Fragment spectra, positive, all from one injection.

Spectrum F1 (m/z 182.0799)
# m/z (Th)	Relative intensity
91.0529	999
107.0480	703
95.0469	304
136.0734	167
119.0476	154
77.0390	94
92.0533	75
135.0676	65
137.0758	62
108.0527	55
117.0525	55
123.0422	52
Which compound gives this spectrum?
Precursor loses CH2O2 to 136.0734, C2H5NO2 to 107.0480. Small ions: 91.0529 C7H7+. tR 25 s.

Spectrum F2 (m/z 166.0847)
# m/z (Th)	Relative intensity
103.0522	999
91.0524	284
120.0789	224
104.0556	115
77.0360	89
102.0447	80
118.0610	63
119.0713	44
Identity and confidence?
Precursor loses CH2O2 to 120.0789, C2H5NO2 to 91.0524. tR 31 s.

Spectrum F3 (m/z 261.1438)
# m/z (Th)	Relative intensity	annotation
84.0430	999	C4H6NO+
120.0788	247
86.0957	239	C5H12N+
84.0796	184	C5H10N+
129.0998	179
110.0692	157
85.0462	121
132.0795	110	C9H10N+
103.0509	107
91.0518	83
197.1290	67
121.0821	62
84.0657	51
102.0621	51
130.0623	49
Annotation?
Ion C11H21N2O5+, likely [M+H]+ of C11H20N2O5; structure open. A better scan would help confirm this. Confidence 0.93. tR 36 s.
Possible structures for C11H20N2O5 [M+H]+ (probability): Glu-Leu, CC(C)CC(NC(=O)C(N)CCC(=O)O)C(=O)O (0.45); glutamylisoleucine, CCC(C)C(NC(=O)C(N)CCC(=O)O)C(=O)O (0.04); other (0.51)

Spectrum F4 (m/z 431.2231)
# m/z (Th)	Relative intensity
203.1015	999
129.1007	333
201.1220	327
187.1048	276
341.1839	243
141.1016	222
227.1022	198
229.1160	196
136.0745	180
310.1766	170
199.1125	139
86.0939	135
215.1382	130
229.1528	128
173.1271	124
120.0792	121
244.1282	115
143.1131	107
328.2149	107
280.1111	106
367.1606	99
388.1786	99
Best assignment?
Small ions: 141.1016 C7H13N2O+, 120.0792 C8H10N+. tR 166 s.

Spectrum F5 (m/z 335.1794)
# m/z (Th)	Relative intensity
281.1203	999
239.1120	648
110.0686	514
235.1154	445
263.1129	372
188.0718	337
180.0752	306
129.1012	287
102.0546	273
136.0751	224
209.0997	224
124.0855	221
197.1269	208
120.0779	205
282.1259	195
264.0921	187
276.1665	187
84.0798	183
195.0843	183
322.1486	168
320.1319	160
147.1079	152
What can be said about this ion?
Small ions: 136.0751 C8H10NO+, 124.0855 C6H10N3+, 102.0546 C4H8NO2+, 84.0798 C5H10N+. tR 171 s.

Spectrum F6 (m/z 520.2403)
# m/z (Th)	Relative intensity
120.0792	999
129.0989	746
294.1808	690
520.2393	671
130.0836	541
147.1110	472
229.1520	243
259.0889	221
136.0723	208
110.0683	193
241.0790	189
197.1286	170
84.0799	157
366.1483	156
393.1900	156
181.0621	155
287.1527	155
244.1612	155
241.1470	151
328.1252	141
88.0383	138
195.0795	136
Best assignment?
Small ions: 147.1110 C6H15N2O2+, 120.0792 C8H10N+, 88.0383 C3H6NO2+, 84.0799 C5H10N+. tR 173 s.

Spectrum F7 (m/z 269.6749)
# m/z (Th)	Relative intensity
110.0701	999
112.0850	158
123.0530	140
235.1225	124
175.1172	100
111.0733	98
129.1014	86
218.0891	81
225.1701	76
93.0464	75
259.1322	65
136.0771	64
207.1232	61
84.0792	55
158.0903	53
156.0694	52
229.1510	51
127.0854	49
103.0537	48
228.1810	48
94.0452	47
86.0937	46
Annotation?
Unassigned. tR 174 s.

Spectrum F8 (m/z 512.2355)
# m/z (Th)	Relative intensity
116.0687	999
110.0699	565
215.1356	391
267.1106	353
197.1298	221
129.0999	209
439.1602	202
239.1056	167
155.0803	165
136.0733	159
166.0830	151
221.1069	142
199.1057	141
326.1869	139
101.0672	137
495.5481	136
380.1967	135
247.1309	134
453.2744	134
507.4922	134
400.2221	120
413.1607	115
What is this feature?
Small ions: 110.0699 C5H8N3+. tR 174 s.

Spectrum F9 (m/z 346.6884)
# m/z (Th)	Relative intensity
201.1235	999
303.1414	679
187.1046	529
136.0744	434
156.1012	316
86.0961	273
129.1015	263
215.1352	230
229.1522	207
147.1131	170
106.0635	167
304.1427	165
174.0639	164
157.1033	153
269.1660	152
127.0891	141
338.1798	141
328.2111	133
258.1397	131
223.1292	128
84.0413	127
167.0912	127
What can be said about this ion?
Small ions: 129.1015 C6H13N2O+, 86.0961 C5H12N+. tR 174 s.

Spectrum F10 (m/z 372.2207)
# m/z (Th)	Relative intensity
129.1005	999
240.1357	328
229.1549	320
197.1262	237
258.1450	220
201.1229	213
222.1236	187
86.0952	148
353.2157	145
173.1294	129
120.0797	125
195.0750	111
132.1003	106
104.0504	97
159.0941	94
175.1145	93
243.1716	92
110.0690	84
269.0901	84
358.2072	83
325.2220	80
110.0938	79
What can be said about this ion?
Small ions: 120.0797 C8H10N+, 86.0952 C5H12N+. tR 175 s.

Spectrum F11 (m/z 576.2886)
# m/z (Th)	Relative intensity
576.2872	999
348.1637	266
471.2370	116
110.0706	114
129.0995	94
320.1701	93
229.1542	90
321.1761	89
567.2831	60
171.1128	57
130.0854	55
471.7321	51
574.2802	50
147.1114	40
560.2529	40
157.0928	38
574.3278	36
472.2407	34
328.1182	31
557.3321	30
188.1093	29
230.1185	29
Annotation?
Small ions: 147.1114 C6H15N2O2+, 130.0854 C6H12NO2+, 110.0706 C5H8N3+. tR 176 s.

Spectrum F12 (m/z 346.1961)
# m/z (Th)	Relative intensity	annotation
201.1225	999	C9H17N2O3+
202.1254	390
110.0710	367	C5H8N3+
84.0804	332	C5H10N+
120.0787	332
187.1067	331	C8H15N2O3+
129.1008	321	C6H13N2O+
86.0959	204	C5H12N+
101.0731	166
259.0897	138	C10H15N2O6+ (loss of C5H13N)
157.0997	135	C12H13+
200.1337	134
241.1450	134
166.0560	131
209.0899	129
214.1314	128	C13H16N3+
223.1513	122
141.0998	116
202.0638	116
244.1681	109
159.0906	107	C10H11N2+
187.1371	107
Identity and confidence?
Ion C15H28N3O6+, likely [M+H]+ of C15H27N3O6; structure open. A better scan would help confirm this. Confidence 0.93. tR 176 s.
Possible structures for C15H27N3O6 [M+H]+ (probability): Asp-Ile-Val, CCC(C)C(NC(=O)C(N)CC(=O)O)C(=O)NC(C(=O)O)C(C)C (0.13); Asp-Leu-Val, CC(C)CC(NC(=O)C(N)CC(=O)O)C(=O)NC(C(=O)O)C(C)C (0.11); other (0.76)

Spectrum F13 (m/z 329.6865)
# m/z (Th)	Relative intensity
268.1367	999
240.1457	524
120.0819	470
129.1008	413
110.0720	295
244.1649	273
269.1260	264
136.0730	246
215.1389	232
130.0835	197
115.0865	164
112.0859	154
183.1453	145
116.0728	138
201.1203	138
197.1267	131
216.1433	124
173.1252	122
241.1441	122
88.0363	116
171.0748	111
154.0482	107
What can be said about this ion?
Small ions: 115.0865 C5H11N2O+, 112.0859 C5H10N3+. tR 177 s.

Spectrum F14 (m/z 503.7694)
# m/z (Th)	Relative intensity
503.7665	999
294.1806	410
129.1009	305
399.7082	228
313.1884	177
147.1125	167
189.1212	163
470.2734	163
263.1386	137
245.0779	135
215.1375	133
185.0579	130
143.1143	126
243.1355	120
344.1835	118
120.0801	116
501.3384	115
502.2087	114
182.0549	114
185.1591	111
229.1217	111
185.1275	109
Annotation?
Small ions: 120.0801 C8H10N+. tR 177 s.

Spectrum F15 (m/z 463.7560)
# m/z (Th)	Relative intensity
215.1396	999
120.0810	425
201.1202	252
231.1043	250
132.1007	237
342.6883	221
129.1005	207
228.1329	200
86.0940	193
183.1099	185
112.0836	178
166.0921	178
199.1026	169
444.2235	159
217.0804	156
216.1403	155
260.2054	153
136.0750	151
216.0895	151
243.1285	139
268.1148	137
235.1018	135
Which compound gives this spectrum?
Small ions: 136.0750 C8H10NO+. tR 177 s.

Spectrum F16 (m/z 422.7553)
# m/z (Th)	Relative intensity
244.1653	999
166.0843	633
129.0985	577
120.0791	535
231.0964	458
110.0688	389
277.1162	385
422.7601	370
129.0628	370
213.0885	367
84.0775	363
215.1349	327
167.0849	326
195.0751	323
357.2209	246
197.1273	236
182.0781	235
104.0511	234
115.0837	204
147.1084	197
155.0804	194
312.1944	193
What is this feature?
Small ions: 155.0804 C7H11N2O2+. tR 178 s.

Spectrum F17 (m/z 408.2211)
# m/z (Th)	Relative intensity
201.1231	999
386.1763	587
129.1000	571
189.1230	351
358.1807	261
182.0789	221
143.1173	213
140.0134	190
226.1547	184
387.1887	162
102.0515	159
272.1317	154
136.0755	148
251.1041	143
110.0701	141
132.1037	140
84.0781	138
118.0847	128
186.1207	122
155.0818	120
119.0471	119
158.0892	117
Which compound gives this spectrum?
Small ions: 143.1173 C7H15N2O+, 136.0755 C8H10NO+, 118.0847 C5H12NO2+, 110.0701 C5H8N3+. tR 179 s.

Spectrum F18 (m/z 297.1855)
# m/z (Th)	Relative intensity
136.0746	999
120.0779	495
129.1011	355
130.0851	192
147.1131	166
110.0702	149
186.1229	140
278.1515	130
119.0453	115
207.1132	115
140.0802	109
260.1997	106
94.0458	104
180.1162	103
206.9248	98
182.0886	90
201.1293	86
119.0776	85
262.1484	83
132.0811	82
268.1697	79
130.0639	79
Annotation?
Small ions: 110.0702 C5H8N3+. tR 179 s.

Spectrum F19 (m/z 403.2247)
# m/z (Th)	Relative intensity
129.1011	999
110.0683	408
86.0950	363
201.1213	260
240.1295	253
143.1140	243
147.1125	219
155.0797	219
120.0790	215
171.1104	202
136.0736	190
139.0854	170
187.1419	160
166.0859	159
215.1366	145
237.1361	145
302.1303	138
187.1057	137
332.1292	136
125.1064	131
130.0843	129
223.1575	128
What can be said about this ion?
Small ions: 166.0859 C9H12NO2+, 125.1064 C7H13N2+. tR 181 s.

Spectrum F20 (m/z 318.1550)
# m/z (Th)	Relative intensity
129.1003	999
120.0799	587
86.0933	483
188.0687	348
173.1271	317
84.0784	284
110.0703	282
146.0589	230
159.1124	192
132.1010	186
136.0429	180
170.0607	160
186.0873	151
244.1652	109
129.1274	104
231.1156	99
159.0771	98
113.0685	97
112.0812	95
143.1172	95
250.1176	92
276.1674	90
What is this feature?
Small ions: 143.1172 C7H15N2O+, 132.1010 C6H14NO2+, 120.0799 C8H10N+, 110.0703 C5H8N3+. tR 181 s.

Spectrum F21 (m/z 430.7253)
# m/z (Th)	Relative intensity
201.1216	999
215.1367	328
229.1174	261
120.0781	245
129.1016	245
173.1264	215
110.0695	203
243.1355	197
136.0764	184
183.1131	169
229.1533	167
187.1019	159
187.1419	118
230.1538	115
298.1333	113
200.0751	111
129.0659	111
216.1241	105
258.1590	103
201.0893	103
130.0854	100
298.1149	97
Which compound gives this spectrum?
Small ions: 130.0854 C6H12NO2+, 129.1016 C6H13N2O+. tR 182 s.

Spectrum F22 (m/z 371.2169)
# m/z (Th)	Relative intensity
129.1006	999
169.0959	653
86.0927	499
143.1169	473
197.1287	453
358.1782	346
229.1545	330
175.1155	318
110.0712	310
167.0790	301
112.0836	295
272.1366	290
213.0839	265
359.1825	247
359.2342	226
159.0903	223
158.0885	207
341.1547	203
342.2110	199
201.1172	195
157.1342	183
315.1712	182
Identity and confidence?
Small ions: 159.0903 C10H11N2+, 143.1169 C7H15N2O+. tR 183 s.

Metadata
Source: Homo sapiens
MS platform: maXis
Preparation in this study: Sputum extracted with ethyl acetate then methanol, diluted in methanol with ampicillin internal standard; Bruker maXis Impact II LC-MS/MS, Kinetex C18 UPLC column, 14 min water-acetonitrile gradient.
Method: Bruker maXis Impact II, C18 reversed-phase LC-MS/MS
Clinical group: cystic fibrosis
Material: sputum
Extract: ethyl acetate and methanol
Dataset: Longitudinal CF Sputum Samples
